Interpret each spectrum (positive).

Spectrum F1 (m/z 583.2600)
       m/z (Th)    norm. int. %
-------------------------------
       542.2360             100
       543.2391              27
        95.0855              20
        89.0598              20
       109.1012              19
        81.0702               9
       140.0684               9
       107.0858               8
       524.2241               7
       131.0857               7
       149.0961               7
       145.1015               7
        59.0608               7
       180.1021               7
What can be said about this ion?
By mass alone: 145.1015 C11H13+, 131.0857 C10H11+, 109.1012 C8H13+, 107.0858 C8H11+, 95.0855 C7H11+, 89.0598 C4H9O2+, 81.0702 C6H9+, 59.0608 C2H7N2+. Commonly read as 89.0598 (polyethylene glycol unit), though other structures fit. Formula: undetermined. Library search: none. RT 4.3 min.

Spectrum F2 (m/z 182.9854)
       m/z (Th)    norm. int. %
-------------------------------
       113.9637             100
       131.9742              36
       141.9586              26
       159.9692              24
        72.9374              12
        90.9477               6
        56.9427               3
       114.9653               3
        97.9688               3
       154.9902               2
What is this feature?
Reads as inorganic or metal-containing ion. RT 3.7 min.

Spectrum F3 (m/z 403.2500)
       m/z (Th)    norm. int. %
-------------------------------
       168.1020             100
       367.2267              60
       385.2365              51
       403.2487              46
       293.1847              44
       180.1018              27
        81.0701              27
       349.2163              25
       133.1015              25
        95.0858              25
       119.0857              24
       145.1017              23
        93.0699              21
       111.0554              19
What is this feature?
By mass alone: 145.1017 C11H13+, 133.1015 C10H13+, 119.0857 C9H11+, 111.0554 C5H7N2O+, 95.0858 C7H11+, 93.0699 C7H9+, 81.0701 C6H9+. Formula: undetermined. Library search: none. RT 3.2 min.

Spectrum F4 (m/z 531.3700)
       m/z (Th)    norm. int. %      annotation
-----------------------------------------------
       531.3691             100 C32H51O6+ (precursor)
       463.2340              11
       363.2507               7     C22H35O4+
       345.2409               7     C22H33O3+
        95.0854               5        C7H11+
        93.0699               4         C7H9+
       180.1022               4
       135.1168               2       C10H15+
       107.0857               2        C8H11+
       362.2393               2
       121.1013               2
       445.2268               2
       379.2440               2
        81.0702               2         C6H9+
Identity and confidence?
Tentative composition C32H51O6+. This scan alone may not settle the call. RT 4.1 min.

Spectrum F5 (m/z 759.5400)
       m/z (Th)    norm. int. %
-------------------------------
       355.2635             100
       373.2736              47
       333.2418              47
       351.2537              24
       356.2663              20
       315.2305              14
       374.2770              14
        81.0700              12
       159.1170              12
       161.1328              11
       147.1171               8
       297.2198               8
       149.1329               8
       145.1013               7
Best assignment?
By mass alone: 161.1328 C12H17+, 159.1170 C12H15+, 149.1329 C11H17+, 147.1171 C11H15+, 145.1013 C11H13+, 81.0700 C6H9+. Formula: undetermined. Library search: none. RT 3.7 min.

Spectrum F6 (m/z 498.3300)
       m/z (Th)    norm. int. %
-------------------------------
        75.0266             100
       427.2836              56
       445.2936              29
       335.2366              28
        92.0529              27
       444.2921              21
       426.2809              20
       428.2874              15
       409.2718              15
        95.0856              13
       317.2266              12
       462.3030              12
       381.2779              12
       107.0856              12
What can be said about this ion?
By mass alone: 107.0856 C8H11+, 95.0856 C7H11+. Formula: undetermined. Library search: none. RT 3.8 min.

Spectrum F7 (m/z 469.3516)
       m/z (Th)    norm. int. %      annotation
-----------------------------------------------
       323.2367             100
       341.2478              88
       199.1481              70       C15H19+
       359.2583              58
       109.1013              45        C8H13+
       305.2256              42
        95.0856              38        C7H11+
       180.1018              33
       145.1013              33       C11H13+
       397.3119              32 C27H41O2+ (loss of H8O4)
        81.0701              31         C6H9+
       121.1013              30
       342.2513              29
       107.0854              28        C8H11+
What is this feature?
Likely formula C27H48O6 ([M+H]+, ion C27H49O6+). Class: Steroids and steroid derivatives. This scan alone may not settle the call. RT 3.8 min.

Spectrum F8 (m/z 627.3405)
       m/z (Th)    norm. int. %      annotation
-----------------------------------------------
       377.1708             100   C19H25N2O6+
       502.2548              40   C26H36N3O7+
       378.1734              22
       359.1596              15   C19H23N2O5+
       180.1019              14    C10H14NO2+
       503.2574              13
       466.2343              13   C26H32N3O5+
       126.0913              10      C7H12NO+
       484.2453               9
        89.0598               9
        86.0965               8       C5H12N+
       301.1539               7   C17H21N2O3+
       343.1675               6
       303.1689               6   C17H23N2O3+
Which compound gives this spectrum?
Tentative composition C33H47N4O8+. RT 3.2 min.

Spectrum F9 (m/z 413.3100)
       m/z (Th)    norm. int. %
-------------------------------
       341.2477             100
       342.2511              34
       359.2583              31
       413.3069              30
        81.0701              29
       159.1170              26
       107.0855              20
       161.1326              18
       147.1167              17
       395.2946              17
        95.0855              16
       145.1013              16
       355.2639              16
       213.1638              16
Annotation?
By mass alone: 161.1326 C12H17+, 159.1170 C12H15+, 147.1167 C11H15+, 145.1013 C11H13+, 107.0855 C8H11+, 95.0855 C7H11+, 81.0701 C6H9+. Formula: undetermined. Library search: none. RT 3.9 min.

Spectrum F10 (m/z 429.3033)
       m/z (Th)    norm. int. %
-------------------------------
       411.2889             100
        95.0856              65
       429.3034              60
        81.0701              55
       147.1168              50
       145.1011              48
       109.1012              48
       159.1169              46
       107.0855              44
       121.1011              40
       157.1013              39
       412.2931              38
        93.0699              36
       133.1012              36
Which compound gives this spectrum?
By mass alone: 159.1169 C12H15+, 157.1013 C12H13+, 147.1168 C11H15+, 145.1011 C11H13+, 133.1012 C10H13+, 109.1012 C8H13+, 107.0855 C8H11+, 95.0856 C7H11+, 93.0699 C7H9+, 81.0701 C6H9+. Formula: undetermined. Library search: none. RT 3.7 min.

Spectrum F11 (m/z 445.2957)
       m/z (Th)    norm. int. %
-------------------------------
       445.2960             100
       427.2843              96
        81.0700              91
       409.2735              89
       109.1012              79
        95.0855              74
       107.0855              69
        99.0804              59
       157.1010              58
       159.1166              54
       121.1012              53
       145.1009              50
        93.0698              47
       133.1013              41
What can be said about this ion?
Mass differences fit H2O to 427.2843, 2 H2O to 409.2735. By mass alone: 159.1166 C12H15+, 157.1010 C12H13+, 145.1009 C11H13+, 133.1013 C10H13+, 109.1012 C8H13+, 107.0855 C8H11+, 95.0855 C7H11+, 93.0698 C7H9+, 81.0700 C6H9+. Formula: undetermined. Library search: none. RT 3.2 min.

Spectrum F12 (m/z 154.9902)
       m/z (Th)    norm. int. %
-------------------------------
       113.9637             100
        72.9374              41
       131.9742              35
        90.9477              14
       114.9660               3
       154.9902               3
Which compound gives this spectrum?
Reads as inorganic or metal-containing ion. RT 4.2 min.

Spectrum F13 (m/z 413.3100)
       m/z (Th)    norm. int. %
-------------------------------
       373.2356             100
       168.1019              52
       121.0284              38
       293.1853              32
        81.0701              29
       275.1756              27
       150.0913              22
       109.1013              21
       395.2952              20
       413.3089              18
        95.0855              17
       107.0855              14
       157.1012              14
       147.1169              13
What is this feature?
By mass alone: 157.1012 C12H13+, 147.1169 C11H15+, 109.1013 C8H13+, 107.0855 C8H11+, 95.0855 C7H11+, 81.0701 C6H9+. Formula: undetermined. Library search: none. RT 3.7 min.

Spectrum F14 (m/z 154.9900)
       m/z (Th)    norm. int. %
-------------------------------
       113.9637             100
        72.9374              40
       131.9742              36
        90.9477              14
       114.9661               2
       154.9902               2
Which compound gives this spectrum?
Reads as inorganic or metal-containing ion. RT 3.4 min.

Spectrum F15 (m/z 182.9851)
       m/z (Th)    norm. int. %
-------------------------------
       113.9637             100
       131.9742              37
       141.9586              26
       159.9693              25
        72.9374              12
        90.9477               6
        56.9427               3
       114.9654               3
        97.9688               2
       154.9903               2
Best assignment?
Reads as inorganic or metal-containing ion. RT 3.3 min.

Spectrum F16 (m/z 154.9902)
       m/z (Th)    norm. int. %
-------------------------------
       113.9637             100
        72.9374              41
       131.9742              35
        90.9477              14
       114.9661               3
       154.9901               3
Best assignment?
Reads as inorganic or metal-containing ion. RT 3.6 min.

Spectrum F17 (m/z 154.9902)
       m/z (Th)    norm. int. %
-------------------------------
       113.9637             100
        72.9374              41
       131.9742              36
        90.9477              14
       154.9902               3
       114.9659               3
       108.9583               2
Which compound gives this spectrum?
Reads as inorganic or metal-containing ion. RT 4.0 min.

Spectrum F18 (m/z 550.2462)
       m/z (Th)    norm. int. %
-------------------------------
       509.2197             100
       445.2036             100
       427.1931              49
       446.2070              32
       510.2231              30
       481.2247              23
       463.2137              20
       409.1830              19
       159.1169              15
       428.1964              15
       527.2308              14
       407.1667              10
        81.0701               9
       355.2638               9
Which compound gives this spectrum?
By mass alone: 159.1169 C12H15+, 81.0701 C6H9+. Formula: undetermined. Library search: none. RT 4.0 min.

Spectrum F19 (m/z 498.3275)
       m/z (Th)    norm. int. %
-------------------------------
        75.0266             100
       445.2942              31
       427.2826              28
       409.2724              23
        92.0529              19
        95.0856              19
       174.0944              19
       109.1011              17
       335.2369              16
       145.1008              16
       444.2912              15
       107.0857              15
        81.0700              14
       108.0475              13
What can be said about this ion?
By mass alone: 145.1008 C11H13+, 109.1011 C8H13+, 107.0857 C8H11+, 95.0856 C7H11+, 81.0700 C6H9+. Candidate ion formulas, none certain: C27H48NO5S+ 0.20. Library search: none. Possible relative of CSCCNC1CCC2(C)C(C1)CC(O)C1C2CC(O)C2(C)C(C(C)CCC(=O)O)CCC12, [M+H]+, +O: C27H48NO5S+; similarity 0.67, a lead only. RT 3.6 min.

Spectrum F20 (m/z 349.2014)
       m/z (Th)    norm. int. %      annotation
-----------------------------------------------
       257.1900             100 C18H25O+ (loss of C2H4O4)
       349.1996              67 C20H29O5+ (precursor)
       285.1846              61 C19H25O2+ (loss of CH2O2 + H2O)
       313.2155              56
       303.1950              46 C19H27O3+ (loss of CH2O2)
       331.1898              45 C20H27O4+ (loss of H2O)
       331.2268              41
       147.1167              39       C11H15+
       171.1168              35       C13H15+
        95.0856              33        C7H11+
       295.2044              33
       145.1013              32       C11H13+
       107.0855              31        C8H11+
        85.0649              31        C5H9O+
Best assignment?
Likely formula C20H28O5 ([M+H]+, ion C20H29O5+). RT 3.6 min.

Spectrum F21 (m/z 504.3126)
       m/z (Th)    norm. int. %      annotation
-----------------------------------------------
       504.3108             100 C27H47NNaO4S+ (precursor)
       445.2038              36
       463.2138              22
       121.1011              19
       109.1012              17        C8H13+
        81.0701              16         C6H9+
       427.1943              15
        95.0857              13        C7H11+
       107.0855              13        C8H11+
       159.1170              12       C12H15+
        93.0700              12         C7H9+
       119.0857              11        C9H11+
       147.1168              10       C11H15+
       145.1014              10       C11H13+
Best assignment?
Ion formula C27H47NNaO4S+; adduct and structure open. Class: Steroids and steroid derivatives. This ion alone may not settle the call. RT 4.0 min.

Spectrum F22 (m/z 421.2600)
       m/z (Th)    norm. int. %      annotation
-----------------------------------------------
       295.1434             100
       367.2267              44 C24H31O3+ (loss of 3 H2O)
       385.2374              38 C24H33O4+ (loss of 2 H2O)
       403.2475              29 C24H35O5+ (loss of H2O)
       296.1466              29
       339.2318              28 C23H31O2+ (loss of CH6O4)
       321.2210              25      C23H29O+
       349.2164              23 C24H29O2+ (loss of H8O4)
       368.2289              13
       126.0912              12
        95.0856              12        C7H11+
        83.0857              12        C6H11+
       197.1323              12       C15H17+
       421.2659              11
Which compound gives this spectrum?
Likely formula C24H36O6 ([M+H]+, ion C24H37O6+). Class: Steroids and steroid derivatives. RT 3.2 min.

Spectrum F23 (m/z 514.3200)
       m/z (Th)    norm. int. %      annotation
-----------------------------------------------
       124.0427             100    C3H10NO2S+
       206.0848              66    C8H16NO3S+
       337.2526              45      C24H33O+
       180.1018              42    C10H14NO2+
       159.1171              28       C12H15+
       107.0856              26        C8H11+
        75.0266              24        C3H7S+
        81.0700              24         C6H9+
       108.0478              24     C3H10NOS+
       109.1014              23        C8H13+
       460.2913              22
        95.0853              20        C7H11+
       353.2470              20     C24H33O2+
       147.1168              19       C11H15+
What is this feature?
[M+H]+ of C27H47NO6S; a weak lead is CC(CCC(=O)NCCS(C)(=O)=O)C1CCC2C3C(O)CC4CC(O)CCC4(C)C3CC(O)C12C or something close to it. Class: Steroids and steroid derivatives. RT 3.4 min.
Structure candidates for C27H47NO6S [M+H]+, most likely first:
0.25 CC(CCC(=O)NCCS(C)(=O)=O)C1CCC2C3C(O)CC4CC(O)CCC4(C)C3CC(O)C12C
0.06 CC(CCC(=O)NCCS(C)(=O)=O)C1CCC2C3C(O)C(O)C4CC(O)CCC4(C)C3CCC12C (in silico)
0.69 other

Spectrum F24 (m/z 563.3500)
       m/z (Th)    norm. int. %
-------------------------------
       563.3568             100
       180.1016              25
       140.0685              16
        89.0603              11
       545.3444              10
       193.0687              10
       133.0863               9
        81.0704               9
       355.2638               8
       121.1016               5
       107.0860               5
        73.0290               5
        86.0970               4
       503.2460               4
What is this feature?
By mass alone: 133.0863 C6H13O3+, 107.0860 C8H11+, 89.0603 C4H9O2+, 86.0970 C5H12N+, 81.0704 C6H9+, 73.0290 C3H5O2+. Commonly read as 133.0863 (polyethylene glycol unit), 89.0603 (polyethylene glycol unit), 86.0970 (leucine or isoleucine immonium), though other structures fit. Formula: undetermined. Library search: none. RT 3.8 min.

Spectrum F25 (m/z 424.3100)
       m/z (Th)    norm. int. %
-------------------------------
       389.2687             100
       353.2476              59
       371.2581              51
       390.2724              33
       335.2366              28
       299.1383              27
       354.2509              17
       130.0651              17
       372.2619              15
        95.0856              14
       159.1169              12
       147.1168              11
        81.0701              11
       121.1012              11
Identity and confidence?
By mass alone: 159.1169 C12H15+, 147.1168 C11H15+, 130.0651 C9H8N+, 95.0856 C7H11+, 81.0701 C6H9+. Commonly read as 130.0651 (indole methylene), though other structures fit. Formula: undetermined. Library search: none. RT 4.2 min.

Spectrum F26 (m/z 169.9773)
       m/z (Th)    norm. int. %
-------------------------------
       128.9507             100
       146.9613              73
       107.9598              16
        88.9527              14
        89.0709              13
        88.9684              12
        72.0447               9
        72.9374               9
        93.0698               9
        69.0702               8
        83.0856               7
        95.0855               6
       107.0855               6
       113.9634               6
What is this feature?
Reads as metal adduct ion. RT 4.1 min.

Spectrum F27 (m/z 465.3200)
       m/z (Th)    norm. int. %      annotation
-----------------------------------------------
       308.1123             100
        81.0701              82         C6H9+
       429.2999              79 C27H41O4+ (loss of 2 H2O)
        99.0805              68       C6H11O+
       411.2905              66 C27H39O3+ (loss of 3 H2O)
       109.1012              64        C8H13+
        95.0856              61        C7H11+
       385.2380              57 C24H33O4+ (loss of C3H12O2)
       121.1013              56
       107.0856              50        C8H11+
       331.2268              46     C21H31O3+
       147.1167              43       C11H15+
        93.0699              43         C7H9+
       159.1170              42       C12H15+
Annotation?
Ion formula C27H45O6+; adduct and structure open. RT 3.3 min.

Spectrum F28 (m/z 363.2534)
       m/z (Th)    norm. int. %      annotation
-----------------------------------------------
       299.2363             100 C21H31O+ (loss of CH2O2 + H2O)
       327.2318              95 C22H31O2+ (loss of 2 H2O)
       253.1949              59       C19H25+
       271.2053              55 C19H27O+ (loss of C3H8O3)
       121.1012              45
       159.1169              34       C12H15+
       309.2208              33 C22H29O+ (loss of 3 H2O)
       329.1745              33
       201.0909              30
       281.2261              30 C21H29+ (loss of CH6O4)
       300.2394              27
       328.2350              25
       161.1326              24       C12H17+
       147.1169              24       C11H15+
Annotation?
Likely formula C22H34O4 ([M+H]+, ion C22H35O4+). Class: Steroids and steroid derivatives. RT 3.4 min.
Structure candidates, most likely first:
0.12 Dinorhyocholic acid, CC(C(=O)O)C1CCC2C3C(O)C(O)C4CC(O)CCC4(C)C3CCC12C as [M+H-H2O]+
0.09 CC1C(=O)OC2CC3C4CCC5CC(O)C(O)CC5(C)C4CCC3(C)C21 as [M+H]+
0.08 CC(C(=O)O)C1CCC2C3CCC4CC(O)CCC4(C)C3C(=O)CC12C as [M+H]+
0.07 Dinoravicholic acid, CC(C(=O)O)C1C(O)CC2C3C(O)CC4CC(O)CCC4(C)C3CCC21C as [M+H-H2O]+
0.64 other

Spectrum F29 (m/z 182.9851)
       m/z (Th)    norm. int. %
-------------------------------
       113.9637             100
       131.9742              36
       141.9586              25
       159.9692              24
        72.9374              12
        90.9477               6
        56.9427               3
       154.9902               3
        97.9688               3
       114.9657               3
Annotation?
Reads as inorganic or metal-containing ion. RT 4.2 min.

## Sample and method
Organism: Rattus norvegicus
MS platform: Q Exactive
Material: feces
Dataset: ONR RatStudy
Tags: Sleep Deprivation
